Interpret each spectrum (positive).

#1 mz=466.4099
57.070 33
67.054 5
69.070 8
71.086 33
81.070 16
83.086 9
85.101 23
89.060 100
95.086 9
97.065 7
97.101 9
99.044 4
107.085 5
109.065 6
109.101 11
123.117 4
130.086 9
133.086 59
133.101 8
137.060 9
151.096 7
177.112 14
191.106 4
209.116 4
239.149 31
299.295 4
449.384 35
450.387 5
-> [M+NH4]+ of C25H52O6; a weak lead is CCCCCCCCCCCCCCCOCCOCCOCCOCCOCCO or something close to it. Class: Organooxygen compounds. (p = 0.53). RT 507 s.
Possible structures for C25H52O6 [M+NH4]+ (probability): CCCCCCCCCCCCCCCOCCOCCOCCOCCOCCO 53% | other 47%
Peak assignments: 57.070: C4H9+ | 67.054: C5H7+ | 69.070: C5H9+ | 71.086: C5H11+ | 81.070: C6H9+ | 83.086: C6H11+ | 85.101: C6H13+ | 95.086: C7H11+ | 97.065: C6H9O+ | 97.101: C7H13+ | 107.085: C8H11+ | 109.065: C7H9O+ | 109.101: C8H13+ | 123.117: C9H15+ | 133.101: C10H13+ | 137.060: C8H9O2+ | 151.096: C6H15O4+ | 239.149: C10H23O6+ | 449.384: C25H53O6+

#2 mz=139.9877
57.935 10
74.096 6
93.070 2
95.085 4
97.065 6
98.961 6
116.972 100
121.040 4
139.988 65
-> Likely inorganic or metal-containing ion. This scan alone may not settle the call. (p = 0.78). RT 507 s.

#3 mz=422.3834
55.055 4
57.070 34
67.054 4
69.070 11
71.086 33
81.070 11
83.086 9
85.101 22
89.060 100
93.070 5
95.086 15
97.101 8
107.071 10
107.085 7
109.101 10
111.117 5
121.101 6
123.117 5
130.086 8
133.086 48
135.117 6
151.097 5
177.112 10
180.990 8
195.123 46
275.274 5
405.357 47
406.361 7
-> [M+NH4]+ of C23H48O5; a weak lead is 2-[2-[2-(2-pentadecoxyethoxy)ethoxy]ethoxy]ethanol, CCCCCCCCCCCCCCCOCCOCCOCCOCCO or something close to it. Class: Organooxygen compounds. (p = 0.68). RT 509 s.
Possible structures for C23H48O5 [M+NH4]+ (probability): 2-[2-[2-(2-pentadecoxyethoxy)ethoxy]ethoxy]ethanol, CCCCCCCCCCCCCCCOCCOCCOCCOCCO 68% | other 32%
Peak assignments: 55.055: C4H7+ | 57.070: C4H9+ | 67.054: C5H7+ | 69.070: C5H9+ | 71.086: C5H11+ | 81.070: C6H9+ | 83.086: C6H11+ | 85.101: C6H13+ | 93.070: C7H9+ | 95.086: C7H11+ | 97.101: C7H13+ | 107.071: C4H11O3+ | 107.085: C8H11+ | 109.101: C8H13+ | 111.117: C8H15+ | 121.101: C9H13+ | 123.117: C9H15+ | 135.117: C10H15+ | 151.097: C6H15O4+ | 195.123: C8H19O5+ | 275.274: C20H35+ | 405.357: C23H49O5+

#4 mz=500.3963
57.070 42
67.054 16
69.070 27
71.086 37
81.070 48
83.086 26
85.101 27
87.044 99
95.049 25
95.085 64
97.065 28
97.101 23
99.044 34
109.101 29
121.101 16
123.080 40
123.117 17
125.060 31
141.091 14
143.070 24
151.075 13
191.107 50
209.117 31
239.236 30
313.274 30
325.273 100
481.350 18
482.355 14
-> Tentative composition C28H54NO6+. (p = 0.59). RT 509 s.
Peak assignments: 57.070: C4H9+ | 67.054: C5H7+ | 69.070: C5H9+ | 71.086: C5H11+ | 81.070: C6H9+ | 83.086: C6H11+ | 85.101: C6H13+ | 87.044: C4H7O2+ | 95.049: C6H7O+ | 95.085: C7H11+ | 97.065: C6H9O+ | 97.101: C7H13+ | 99.044: C5H7O2+ | 109.101: C8H13+ | 121.101: C9H13+ | 123.080: C8H11O+ | 123.117: C9H15+ | 125.060: C7H9O2+ | 141.091: C8H13O2+ | 143.070: C7H11O3+ | 151.075: C9H11O2+ | 191.107: C12H15O2+ | 209.117: C12H17O3+ | 239.236: C16H31O+ | 313.274: C19H37O3+ | 325.273: C20H37O3+

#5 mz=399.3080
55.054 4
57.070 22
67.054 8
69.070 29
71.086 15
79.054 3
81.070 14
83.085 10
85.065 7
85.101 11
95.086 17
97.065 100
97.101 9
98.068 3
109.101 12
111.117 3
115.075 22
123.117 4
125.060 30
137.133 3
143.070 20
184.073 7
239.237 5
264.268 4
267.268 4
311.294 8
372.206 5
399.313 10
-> Tentative composition C23H43O5+. (p = 0.74). RT 512 s.
Peak assignments: 57.070: C4H9+ | 67.054: C5H7+ | 69.070: C5H9+ | 71.086: C5H11+ | 81.070: C6H9+ | 83.085: C6H11+ | 85.065: C5H9O+ | 85.101: C6H13+ | 95.086: C7H11+ | 97.065: C6H9O+ | 97.101: C7H13+ | 109.101: C8H13+ | 115.075: C6H11O2+ | 123.117: C9H15+ | 125.060: C7H9O2+ | 143.070: C7H11O3+ | 239.237: C16H31O+ | 267.268: C18H35O+ | 311.294: C20H39O2+ | 399.313: precursor

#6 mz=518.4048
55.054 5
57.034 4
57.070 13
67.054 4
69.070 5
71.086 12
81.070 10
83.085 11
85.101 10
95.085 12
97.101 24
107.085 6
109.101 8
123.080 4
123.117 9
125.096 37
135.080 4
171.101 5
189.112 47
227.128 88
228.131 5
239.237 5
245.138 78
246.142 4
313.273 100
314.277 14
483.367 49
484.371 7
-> Tentative composition C28H56NO7+. RT 513 s.
Peak assignments: 55.054: C4H7+ | 57.034: C3H5O+ | 57.070: C4H9+ | 67.054: C5H7+ | 69.070: C5H9+ | 71.086: C5H11+ | 81.070: C6H9+ | 83.085: C6H11+ | 85.101: C6H13+ | 95.085: C7H11+ | 97.101: C7H13+ | 107.085: C8H11+ | 109.101: C8H13+ | 123.117: C9H15+ | 135.080: C9H11O+ | 171.101: C9H15O3+ | 189.112: C9H17O4+ | 227.128: C12H19O4+ | 239.237: C16H31O+ | 245.138: C12H21O5+ | 313.273: C19H37O3+ | 483.367: C28H51O6+

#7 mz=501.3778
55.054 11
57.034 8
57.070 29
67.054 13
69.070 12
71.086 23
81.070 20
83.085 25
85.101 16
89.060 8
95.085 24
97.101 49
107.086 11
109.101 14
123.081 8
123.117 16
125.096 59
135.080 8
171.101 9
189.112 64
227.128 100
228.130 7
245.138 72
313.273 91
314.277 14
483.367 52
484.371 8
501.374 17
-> Tentative composition C28H53O7+. RT 513 s.
Peak assignments: 55.054: C4H7+ | 57.034: C3H5O+ | 57.070: C4H9+ | 67.054: C5H7+ | 69.070: C5H9+ | 71.086: C5H11+ | 81.070: C6H9+ | 83.085: C6H11+ | 85.101: C6H13+ | 95.085: C7H11+ | 97.101: C7H13+ | 107.086: C8H11+ | 109.101: C8H13+ | 123.081: C8H11O+ | 123.117: C9H15+ | 135.080: C9H11O+ | 171.101: C9H15O3+ | 189.112: C9H17O4+ | 227.128: C12H19O4+ | 245.138: C12H21O5+ | 313.273: C19H37O3+ | 483.367: C28H51O6+ | 501.374: precursor

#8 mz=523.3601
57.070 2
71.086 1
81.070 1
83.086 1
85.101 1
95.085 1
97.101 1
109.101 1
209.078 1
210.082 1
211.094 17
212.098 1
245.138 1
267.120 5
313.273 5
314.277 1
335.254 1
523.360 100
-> Tentative composition C28H52NaO7+. RT 513 s.
Peak assignments: 57.070: C4H9+ | 71.086: C5H11+ | 81.070: C6H9+ | 83.086: C6H11+ | 85.101: C6H13+ | 95.085: C7H11+ | 209.078: C9H14NaO4+ | 211.094: C9H16NaO4+ | 267.120: C12H20NaO5+ | 313.273: C19H37O3+ | 523.360: precursor

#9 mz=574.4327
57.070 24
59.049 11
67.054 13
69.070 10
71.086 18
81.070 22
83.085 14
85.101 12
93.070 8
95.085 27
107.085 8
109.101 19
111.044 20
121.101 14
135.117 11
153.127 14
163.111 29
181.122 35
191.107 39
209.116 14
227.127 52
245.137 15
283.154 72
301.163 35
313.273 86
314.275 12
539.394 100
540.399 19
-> Tentative composition C31H60NO8+. RT 515 s.
Peak assignments: 57.070: C4H9+ | 59.049: C3H7O+ | 67.054: C5H7+ | 69.070: C5H9+ | 71.086: C5H11+ | 81.070: C6H9+ | 83.085: C6H11+ | 85.101: C6H13+ | 93.070: C7H9+ | 95.085: C7H11+ | 107.085: C8H11+ | 109.101: C8H13+ | 111.044: C6H7O2+ | 121.101: C9H13+ | 135.117: C10H15+ | 153.127: C10H17O+ | 163.111: C11H15O+ | 181.122: C11H17O2+ | 191.107: C12H15O2+ | 209.116: C12H17O3+ | 227.127: C12H19O4+ | 245.137: C12H21O5+ | 283.154: C15H23O5+ | 301.163: C15H25O6+ | 313.273: C19H37O3+ | 539.394: C31H55O7+

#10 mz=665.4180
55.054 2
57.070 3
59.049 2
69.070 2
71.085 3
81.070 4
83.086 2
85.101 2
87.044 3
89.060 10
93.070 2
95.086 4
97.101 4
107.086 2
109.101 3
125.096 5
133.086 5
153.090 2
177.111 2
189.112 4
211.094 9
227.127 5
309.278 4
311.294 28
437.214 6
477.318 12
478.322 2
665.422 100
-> By mass alone: 133.086 C6H13O3+, 109.101 C8H13+, 107.086 C8H11+, 97.101 C7H13+, 95.086 C7H11+, 93.070 C7H9+, 89.060 C4H9O2+, 87.044 C4H7O2+, 85.101 C6H13+, 83.086 C6H11+, 81.070 C6H9+, 71.085 C5H11+, 69.070 C5H9+, 59.049 C3H7O+, 57.070 C4H9+, 55.054 C4H7+. RT 515 s.

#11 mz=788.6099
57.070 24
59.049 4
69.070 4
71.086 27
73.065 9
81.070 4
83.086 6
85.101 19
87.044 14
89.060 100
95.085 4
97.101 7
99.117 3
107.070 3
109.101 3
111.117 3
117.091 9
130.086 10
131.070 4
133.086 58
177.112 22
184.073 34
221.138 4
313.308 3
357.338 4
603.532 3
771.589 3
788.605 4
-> By mass alone: 133.086 C6H13O3+, 130.086 C6H12NO2+, 117.091 C6H13O2+, 97.101 C7H13+, 89.060 C4H9O2+, 87.044 C4H7O2+, 85.101 C6H13+, 83.086 C6H11+, 73.065 C4H9O+, 71.086 C5H11+, 57.070 C4H9+. RT 516 s.

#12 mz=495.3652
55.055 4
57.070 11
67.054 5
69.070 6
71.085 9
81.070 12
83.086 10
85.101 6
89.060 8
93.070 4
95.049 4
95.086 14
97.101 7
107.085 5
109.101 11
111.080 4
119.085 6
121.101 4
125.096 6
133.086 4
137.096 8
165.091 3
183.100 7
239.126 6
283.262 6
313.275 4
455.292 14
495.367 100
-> Tentative composition C27H52NaO6+. This ion alone may not settle the call. (p = 0.75). RT 516 s.
Peak assignments: 55.055: C4H7+ | 57.070: C4H9+ | 67.054: C5H7+ | 69.070: C5H9+ | 71.085: C5H11+ | 81.070: C6H9+ | 83.086: C6H11+ | 85.101: C6H13+ | 93.070: C7H9+ | 95.049: C6H7O+ | 95.086: C7H11+ | 97.101: C7H13+ | 107.085: C8H11+ | 109.101: C8H13+ | 111.080: C7H11O+ | 119.085: C9H11+ | 121.101: C9H13+ | 137.096: C9H13O+ | 165.091: C10H13O2+ | 183.100: C8H16NaO3+ | 283.262: C18H35O2+ | 495.367: precursor

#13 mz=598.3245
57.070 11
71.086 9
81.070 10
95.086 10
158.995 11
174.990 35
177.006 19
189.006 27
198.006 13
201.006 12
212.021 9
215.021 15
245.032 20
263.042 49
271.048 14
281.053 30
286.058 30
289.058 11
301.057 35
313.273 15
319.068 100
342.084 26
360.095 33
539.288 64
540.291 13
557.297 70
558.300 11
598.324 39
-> By mass alone: 95.086 C7H11+, 81.070 C6H9+, 71.086 C5H11+, 57.070 C4H9+. RT 516 s.

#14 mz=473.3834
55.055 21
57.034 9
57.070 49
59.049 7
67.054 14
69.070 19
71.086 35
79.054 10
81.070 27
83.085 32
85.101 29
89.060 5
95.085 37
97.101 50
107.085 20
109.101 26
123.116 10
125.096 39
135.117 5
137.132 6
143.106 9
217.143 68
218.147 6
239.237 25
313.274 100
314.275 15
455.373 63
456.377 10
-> Tentative composition C27H53O6+. RT 517 s.
Peak assignments: 55.055: C4H7+ | 57.034: C3H5O+ | 57.070: C4H9+ | 59.049: C3H7O+ | 67.054: C5H7+ | 69.070: C5H9+ | 71.086: C5H11+ | 79.054: C6H7+ | 81.070: C6H9+ | 83.085: C6H11+ | 85.101: C6H13+ | 95.085: C7H11+ | 97.101: C7H13+ | 107.085: C8H11+ | 109.101: C8H13+ | 123.116: C9H15+ | 135.117: C10H15+ | 137.132: C10H17+ | 143.106: C8H15O2+ | 217.143: C11H21O4+ | 239.237: C16H31O+ | 313.274: C19H37O3+ | 455.373: C27H51O5+

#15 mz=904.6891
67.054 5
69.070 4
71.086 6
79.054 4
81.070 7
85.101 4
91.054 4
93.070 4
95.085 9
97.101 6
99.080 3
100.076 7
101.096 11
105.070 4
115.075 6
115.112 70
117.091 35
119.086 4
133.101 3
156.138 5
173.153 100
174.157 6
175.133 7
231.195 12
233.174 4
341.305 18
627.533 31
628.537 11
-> Tentative composition C46H98NO15+. (p = 0.66). RT 517 s.
Possible structures for C46H94O15 [M+NH4]+ (probability): CCCCOCC(C)OCC(C)OCC(C)OCC(C)OCC(C)OCC(C)OCC(C)OCC(C)OCC(C)OCC(C)OCC(C)OCC(C)OCC(C)OCC(C)O 43% | CCCCOC(C)COC(C)COC(C)COC(C)COC(C)COC(C)COC(C)COC(C)COC(C)COC(C)COC(C)COC(C)COC(C)COC(C)CO 9% | other 48%
Peak assignments: 67.054: C5H7+ | 71.086: C5H11+ | 81.070: C6H9+ | 91.054: C7H7+ | 93.070: C7H9+ | 95.085: C7H11+ | 97.101: C7H13+ | 101.096: C6H13O+ | 115.075: C6H11O2+ | 115.112: C7H15O+ | 117.091: C6H13O2+ | 156.138: C9H18NO+ | 173.153: C10H21O2+ | 175.133: C9H19O3+ | 231.195: C13H27O3+ | 341.305: C21H41O3+

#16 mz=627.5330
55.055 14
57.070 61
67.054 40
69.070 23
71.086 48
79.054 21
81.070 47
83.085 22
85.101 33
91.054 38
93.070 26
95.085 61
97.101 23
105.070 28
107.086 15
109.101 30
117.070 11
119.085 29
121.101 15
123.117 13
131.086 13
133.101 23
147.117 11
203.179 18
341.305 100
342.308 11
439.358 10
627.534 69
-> Tentative composition C41H71O4+. (p = 0.51). RT 517 s.
Peak assignments: 55.055: C4H7+ | 57.070: C4H9+ | 67.054: C5H7+ | 69.070: C5H9+ | 71.086: C5H11+ | 79.054: C6H7+ | 81.070: C6H9+ | 83.085: C6H11+ | 85.101: C6H13+ | 91.054: C7H7+ | 93.070: C7H9+ | 95.085: C7H11+ | 97.101: C7H13+ | 105.070: C8H9+ | 107.086: C8H11+ | 109.101: C8H13+ | 117.070: C9H9+ | 119.085: C9H11+ | 121.101: C9H13+ | 123.117: C9H15+ | 131.086: C10H11+ | 133.101: C10H13+ | 147.117: C11H15+ | 203.179: C15H23+ | 341.305: C21H41O3+ | 439.358: C30H47O2+ | 627.534: precursor

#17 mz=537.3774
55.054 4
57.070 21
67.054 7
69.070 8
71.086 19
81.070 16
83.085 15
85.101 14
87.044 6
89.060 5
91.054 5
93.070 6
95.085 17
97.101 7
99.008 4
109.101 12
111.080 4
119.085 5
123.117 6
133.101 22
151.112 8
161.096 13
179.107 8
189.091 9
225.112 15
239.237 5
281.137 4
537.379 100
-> Tentative composition C29H54NaO7+. RT 518 s.
Peak assignments: 55.054: C4H7+ | 57.070: C4H9+ | 67.054: C5H7+ | 69.070: C5H9+ | 71.086: C5H11+ | 81.070: C6H9+ | 83.085: C6H11+ | 85.101: C6H13+ | 87.044: C4H7O2+ | 91.054: C7H7+ | 93.070: C7H9+ | 95.085: C7H11+ | 97.101: C7H13+ | 99.008: C4H3O3+ | 109.101: C8H13+ | 111.080: C7H11O+ | 119.085: C9H11+ | 123.117: C9H15+ | 133.101: C10H13+ | 151.112: C10H15O+ | 161.096: C11H13O+ | 179.107: C11H15O2+ | 189.091: C12H13O2+ | 225.112: C12H17O4+ | 239.237: C16H31O+ | 537.379: precursor

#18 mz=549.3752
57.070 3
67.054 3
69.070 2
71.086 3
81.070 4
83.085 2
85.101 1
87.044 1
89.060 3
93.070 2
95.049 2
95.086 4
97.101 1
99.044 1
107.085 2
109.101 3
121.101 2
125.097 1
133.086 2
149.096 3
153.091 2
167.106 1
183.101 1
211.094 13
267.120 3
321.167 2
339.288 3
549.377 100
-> Tentative composition C30H54NaO7+. RT 519 s.
Peak assignments: 57.070: C4H9+ | 67.054: C5H7+ | 69.070: C5H9+ | 71.086: C5H11+ | 81.070: C6H9+ | 83.085: C6H11+ | 85.101: C6H13+ | 87.044: C4H7O2+ | 93.070: C7H9+ | 95.049: C6H7O+ | 95.086: C7H11+ | 97.101: C7H13+ | 99.044: C5H7O2+ | 107.085: C8H11+ | 109.101: C8H13+ | 121.101: C9H13+ | 149.096: C10H13O+ | 153.091: C9H13O2+ | 167.106: C10H15O2+ | 183.101: C10H15O3+ | 211.094: C9H16NaO4+ | 267.120: C12H20NaO5+ | 321.167: C16H26NaO5+ | 339.288: C19H40NaO3+ | 549.377: precursor

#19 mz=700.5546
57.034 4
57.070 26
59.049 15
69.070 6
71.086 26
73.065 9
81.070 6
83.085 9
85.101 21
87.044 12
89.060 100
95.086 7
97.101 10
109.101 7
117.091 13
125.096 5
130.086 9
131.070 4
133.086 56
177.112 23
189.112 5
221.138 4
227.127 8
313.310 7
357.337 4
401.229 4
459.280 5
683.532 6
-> Likely formula C36H74O11 ([M+NH4]+, ion C36H78NO11+). Class: Organooxygen compounds. This scan alone may not settle the call. (p = 0.87). RT 521 s.
Possible structures for C36H74O11 [M+NH4]+ (probability): CCCCCCCCCCCCCCCCOCCOCCOCCOCCOCCOCCOCCOCCOCCOCCO 41% | other 59%
Peak assignments: 57.034: C3H5O+ | 57.070: C4H9+ | 59.049: C3H7O+ | 69.070: C5H9+ | 71.086: C5H11+ | 73.065: C4H9O+ | 81.070: C6H9+ | 83.085: C6H11+ | 85.101: C6H13+ | 87.044: C4H7O2+ | 89.060: C4H9O2+ | 95.086: C7H11+ | 97.101: C7H13+ | 109.101: C8H13+ | 117.091: C6H13O2+ | 131.070: C6H11O3+ | 133.086: C6H13O3+ | 177.112: C8H17O4+ | 189.112: C9H17O4+ | 227.127: C12H19O4+ | 313.310: C20H41O2+ | 357.337: C22H45O3+ | 459.280: C20H43O11+ | 683.532: C36H75O11+

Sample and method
Source given for the study: built environment
MS platform: Q Exactive
Preparation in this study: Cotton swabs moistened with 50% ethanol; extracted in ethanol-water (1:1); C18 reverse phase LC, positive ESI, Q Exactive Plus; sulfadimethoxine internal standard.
Setting: office building
Surface location: building_door_handle
Material: metal surface swab
Extract: 50% ethanol
Method: C18 positive ESI Q Exactive Plus
Project: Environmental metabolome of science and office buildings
Keywords: built environment
